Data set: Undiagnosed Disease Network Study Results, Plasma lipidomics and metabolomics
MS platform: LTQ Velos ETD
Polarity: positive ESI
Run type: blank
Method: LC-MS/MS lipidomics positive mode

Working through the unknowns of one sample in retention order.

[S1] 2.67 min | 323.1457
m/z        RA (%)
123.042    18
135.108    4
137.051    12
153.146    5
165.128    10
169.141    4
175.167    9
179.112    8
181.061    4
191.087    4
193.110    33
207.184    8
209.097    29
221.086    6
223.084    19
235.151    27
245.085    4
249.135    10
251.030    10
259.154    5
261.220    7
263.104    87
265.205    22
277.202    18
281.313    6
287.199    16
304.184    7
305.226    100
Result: Ion formula probably C15H24NaO6+. This scan alone may not settle the call. Some main peaks are unassigned, so the spectrum may be mixed.

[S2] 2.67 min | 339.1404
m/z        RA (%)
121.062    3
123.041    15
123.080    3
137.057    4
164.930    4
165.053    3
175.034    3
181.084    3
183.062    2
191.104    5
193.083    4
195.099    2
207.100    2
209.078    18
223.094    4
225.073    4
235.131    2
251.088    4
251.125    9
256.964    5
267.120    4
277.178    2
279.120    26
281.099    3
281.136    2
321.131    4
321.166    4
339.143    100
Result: Neutral losses: C2H4O2 to 279.120, C6H10O4 to 193.083. Low-mass fragments fit 123.080 C8H11O+. Formula candidates: C15H24NaO7+ (80% of fragment height).

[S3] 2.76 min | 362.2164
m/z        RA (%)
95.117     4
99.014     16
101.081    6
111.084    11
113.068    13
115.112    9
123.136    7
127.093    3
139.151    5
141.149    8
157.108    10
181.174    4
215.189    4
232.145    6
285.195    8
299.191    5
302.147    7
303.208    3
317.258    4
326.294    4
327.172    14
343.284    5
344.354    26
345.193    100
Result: The ion is C17H32NO7+. This scan alone may not settle the call.

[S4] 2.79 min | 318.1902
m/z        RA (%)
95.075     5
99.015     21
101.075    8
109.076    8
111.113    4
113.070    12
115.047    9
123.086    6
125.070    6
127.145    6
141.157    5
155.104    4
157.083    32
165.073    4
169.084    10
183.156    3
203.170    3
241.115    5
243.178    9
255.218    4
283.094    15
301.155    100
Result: The ion is C15H28NO6+. This scan alone may not settle the call. Some main peaks are unassigned, so the spectrum may be mixed.

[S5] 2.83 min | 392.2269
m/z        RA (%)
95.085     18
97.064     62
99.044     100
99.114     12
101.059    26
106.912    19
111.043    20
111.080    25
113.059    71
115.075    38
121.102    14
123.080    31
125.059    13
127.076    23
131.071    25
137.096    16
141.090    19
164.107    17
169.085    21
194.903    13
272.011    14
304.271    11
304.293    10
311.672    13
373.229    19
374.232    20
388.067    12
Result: Ion formula probably C18H34NO8+. (p = 0.64).
Peaks:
95.085 = C7H11+
97.064 = C6H9O+
99.044 = C5H7O2+
101.059 = C5H9O2+
111.043 = C6H7O2+
111.080 = C7H11O+
113.059 = C6H9O2+
115.075 = C6H11O2+
121.102 = C9H13+
123.080 = C8H11O+
125.059 = C7H9O2+
127.076 = C7H11O2+
137.096 = C9H13O+
141.090 = C8H13O2+
164.107 = C10H14NO+
169.085 = C9H13O3+

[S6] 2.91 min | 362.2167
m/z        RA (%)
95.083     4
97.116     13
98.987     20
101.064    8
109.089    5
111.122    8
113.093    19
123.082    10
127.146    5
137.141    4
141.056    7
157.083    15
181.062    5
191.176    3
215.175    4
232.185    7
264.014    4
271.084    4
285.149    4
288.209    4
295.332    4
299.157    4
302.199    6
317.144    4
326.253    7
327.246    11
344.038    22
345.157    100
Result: The ion is C17H32NO7+. This scan alone may not settle the call. Some main peaks are unassigned, so the spectrum may be mixed.

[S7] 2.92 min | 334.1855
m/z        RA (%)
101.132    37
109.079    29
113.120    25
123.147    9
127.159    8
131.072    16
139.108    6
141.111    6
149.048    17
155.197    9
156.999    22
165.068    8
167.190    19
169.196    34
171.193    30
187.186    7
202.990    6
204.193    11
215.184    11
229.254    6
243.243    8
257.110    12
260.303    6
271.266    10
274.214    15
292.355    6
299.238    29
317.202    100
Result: The ion is C15H28NO7+. This scan alone may not settle the call. Some main peaks are unassigned, so the spectrum may be mixed.

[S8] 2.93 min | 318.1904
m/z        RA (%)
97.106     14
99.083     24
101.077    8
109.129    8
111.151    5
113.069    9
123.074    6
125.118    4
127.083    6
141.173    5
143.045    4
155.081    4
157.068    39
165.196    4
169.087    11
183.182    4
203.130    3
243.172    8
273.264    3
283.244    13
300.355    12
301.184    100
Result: The ion is C15H28NO6+. This scan alone may not settle the call. Some main peaks are unassigned, so the spectrum may be mixed.

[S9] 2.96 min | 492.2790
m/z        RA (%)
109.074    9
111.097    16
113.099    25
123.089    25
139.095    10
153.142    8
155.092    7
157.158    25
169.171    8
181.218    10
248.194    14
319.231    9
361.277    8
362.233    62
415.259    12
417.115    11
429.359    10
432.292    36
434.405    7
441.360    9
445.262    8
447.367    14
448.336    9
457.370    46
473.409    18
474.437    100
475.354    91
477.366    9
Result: The ion is C23H42NO10+. This scan alone may not settle the call. Some main peaks are unassigned, so the spectrum may be mixed.

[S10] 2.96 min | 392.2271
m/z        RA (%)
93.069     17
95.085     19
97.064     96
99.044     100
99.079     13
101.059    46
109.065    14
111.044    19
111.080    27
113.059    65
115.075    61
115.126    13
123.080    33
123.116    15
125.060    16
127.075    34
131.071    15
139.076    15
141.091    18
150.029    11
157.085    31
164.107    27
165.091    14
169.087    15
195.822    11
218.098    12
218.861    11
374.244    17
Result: Ion formula probably C18H34NO8+. (p = 0.64).
Peaks:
93.069 = C7H9+
95.085 = C7H11+
97.064 = C6H9O+
99.044 = C5H7O2+
99.079 = C6H11O+
101.059 = C5H9O2+
109.065 = C7H9O+
111.044 = C6H7O2+
111.080 = C7H11O+
113.059 = C6H9O2+
115.075 = C6H11O2+
123.080 = C8H11O+
123.116 = C9H15+
125.060 = C7H9O2+
127.075 = C7H11O2+
131.071 = C6H11O3+
139.076 = C8H11O2+
141.091 = C8H13O2+
157.085 = C8H13O3+
164.107 = C10H14NO+
165.091 = C10H13O2+
169.087 = C12H11N+•

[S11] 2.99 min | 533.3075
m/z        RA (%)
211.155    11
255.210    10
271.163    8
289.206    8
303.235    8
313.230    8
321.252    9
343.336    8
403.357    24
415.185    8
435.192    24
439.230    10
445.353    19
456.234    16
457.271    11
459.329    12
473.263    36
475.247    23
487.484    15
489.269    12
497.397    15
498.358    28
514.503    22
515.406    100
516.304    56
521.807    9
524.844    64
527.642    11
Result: Ion formula probably C28H46NaO8+. This scan alone may not settle the call. Some main peaks are unassigned, so the spectrum may be mixed.

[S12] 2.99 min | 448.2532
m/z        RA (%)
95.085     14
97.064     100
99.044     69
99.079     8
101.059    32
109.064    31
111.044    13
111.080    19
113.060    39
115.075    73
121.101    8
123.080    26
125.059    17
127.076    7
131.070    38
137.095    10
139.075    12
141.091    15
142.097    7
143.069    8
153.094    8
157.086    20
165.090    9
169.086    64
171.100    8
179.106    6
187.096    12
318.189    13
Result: Ion formula probably C21H38NO9+. (p = 0.59).
Peaks:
95.085 = C7H11+
97.064 = C6H9O+
99.044 = C5H7O2+
101.059 = C5H9O2+
109.064 = C7H9O+
111.044 = C6H7O2+
111.080 = C7H11O+
113.060 = C6H9O2+
115.075 = C6H11O2+
121.101 = C9H13+
123.080 = C8H11O+
125.059 = C7H9O2+
127.076 = C7H11O2+
131.070 = C6H11O3+
137.095 = C9H13O+
139.075 = C8H11O2+
141.091 = C8H13O2+
143.069 = C7H11O3+
157.086 = C8H13O3+
165.090 = C10H13O2+
169.086 = C9H13O3+
179.106 = C11H15O2+
187.096 = C9H15O4+
318.189 = C15H28NO6+ loss of C6H10O3

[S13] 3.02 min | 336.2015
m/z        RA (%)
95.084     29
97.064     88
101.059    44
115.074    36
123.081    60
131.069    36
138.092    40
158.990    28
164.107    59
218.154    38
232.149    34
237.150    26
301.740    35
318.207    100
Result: Ion formula probably C15H30NO7+. This ion alone may not settle the call. (p = 0.79).
Peaks:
95.084 = C7H11+
97.064 = C6H9O+
101.059 = C5H9O2+
123.081 = C8H11O+
131.069 = C6H11O3+
164.107 = C10H14NO+ loss of C5H16O6
218.154 = C14H20NO+ loss of CH10O6

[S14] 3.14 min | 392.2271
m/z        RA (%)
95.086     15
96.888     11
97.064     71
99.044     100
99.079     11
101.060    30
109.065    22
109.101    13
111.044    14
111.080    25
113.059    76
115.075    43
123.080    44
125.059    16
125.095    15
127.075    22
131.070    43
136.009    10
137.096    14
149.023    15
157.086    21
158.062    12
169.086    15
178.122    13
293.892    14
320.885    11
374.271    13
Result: Ion formula probably C18H34NO8+. (p = 0.64).
Peaks:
95.086 = C7H11+
97.064 = C6H9O+
99.044 = C5H7O2+
101.060 = C5H9O2+
109.065 = C7H9O+
109.101 = C8H13+
111.044 = C6H7O2+
111.080 = C7H11O+
113.059 = C6H9O2+
115.075 = C6H11O2+
123.080 = C8H11O+
125.059 = C7H9O2+
125.095 = C8H13O+
127.075 = C7H11O2+
131.070 = C6H11O3+
137.096 = C9H13O+
149.023 = C8H5O3+
157.086 = C8H13O3+
169.086 = C9H13O3+
178.122 = C11H16NO+

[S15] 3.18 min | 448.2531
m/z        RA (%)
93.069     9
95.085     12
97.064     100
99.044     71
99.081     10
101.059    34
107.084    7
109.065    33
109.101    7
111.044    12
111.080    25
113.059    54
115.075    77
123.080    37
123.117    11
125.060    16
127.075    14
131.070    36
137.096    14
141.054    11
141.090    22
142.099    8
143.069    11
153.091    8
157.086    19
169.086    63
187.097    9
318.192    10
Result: Ion formula probably C21H38NO9+. (p = 0.59).
Peaks:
93.069 = C7H9+
95.085 = C7H11+
97.064 = C6H9O+
99.044 = C5H7O2+
99.081 = C6H11O+
101.059 = C5H9O2+
109.065 = C7H9O+
109.101 = C8H13+
111.044 = C6H7O2+
111.080 = C7H11O+
113.059 = C6H9O2+
115.075 = C6H11O2+
123.080 = C8H11O+
123.117 = C9H15+
125.060 = C7H9O2+
127.075 = C7H11O2+
131.070 = C6H11O3+
137.096 = C9H13O+
141.054 = C7H9O3+
141.090 = C8H13O2+
143.069 = C7H11O3+
153.091 = C9H13O2+
157.086 = C8H13O3+
169.086 = C9H13O3+
187.097 = C9H15O4+
318.192 = C15H28NO6+ loss of C6H10O3

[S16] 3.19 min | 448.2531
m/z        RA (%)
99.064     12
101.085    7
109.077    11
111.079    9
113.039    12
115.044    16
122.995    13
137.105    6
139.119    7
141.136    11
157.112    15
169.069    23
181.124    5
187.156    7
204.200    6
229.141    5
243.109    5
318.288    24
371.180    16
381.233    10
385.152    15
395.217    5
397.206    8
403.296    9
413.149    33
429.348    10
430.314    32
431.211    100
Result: Ion formula probably C21H38NO9+. This scan alone may not settle the call.

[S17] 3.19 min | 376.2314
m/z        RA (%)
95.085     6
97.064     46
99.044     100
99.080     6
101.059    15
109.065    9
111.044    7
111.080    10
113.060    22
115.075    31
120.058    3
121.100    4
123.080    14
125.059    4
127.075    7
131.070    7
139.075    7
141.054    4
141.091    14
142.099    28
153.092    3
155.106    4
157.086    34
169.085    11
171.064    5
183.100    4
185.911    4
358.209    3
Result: Likely formula C18H30O7 ([M+NH4]+, ion C18H34NO7+). This scan alone may not settle the call. (p = 0.75).
Peaks:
95.085 = C7H11+
97.064 = C6H9O+
99.044 = C5H7O2+
99.080 = C6H11O+
101.059 = C5H9O2+
109.065 = C7H9O+
111.044 = C6H7O2+
111.080 = C7H11O+
113.060 = C6H9O2+
115.075 = C6H11O2+
121.100 = C9H13+
123.080 = C8H11O+
125.059 = C7H9O2+
127.075 = C7H11O2+
131.070 = C6H11O3+
139.075 = C8H11O2+
141.054 = C7H9O3+
141.091 = C8H13O2+
157.086 = C8H13O3+
169.085 = C9H13O3+
171.064 = C8H11O4+
183.100 = C10H15O3+ loss of C8H19NO4

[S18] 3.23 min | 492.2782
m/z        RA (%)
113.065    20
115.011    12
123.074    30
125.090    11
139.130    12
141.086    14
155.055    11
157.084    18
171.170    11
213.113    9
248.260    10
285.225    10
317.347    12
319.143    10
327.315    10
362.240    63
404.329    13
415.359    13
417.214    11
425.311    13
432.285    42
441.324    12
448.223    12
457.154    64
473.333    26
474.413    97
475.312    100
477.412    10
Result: Ion formula probably C23H42NO10+. This scan alone may not settle the call. Some main peaks are unassigned, so the spectrum may be mixed.

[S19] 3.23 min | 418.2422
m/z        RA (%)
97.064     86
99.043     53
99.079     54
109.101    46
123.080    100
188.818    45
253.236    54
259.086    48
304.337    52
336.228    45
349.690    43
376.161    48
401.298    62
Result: The ion is C20H36NO8+. This scan alone may not settle the call.
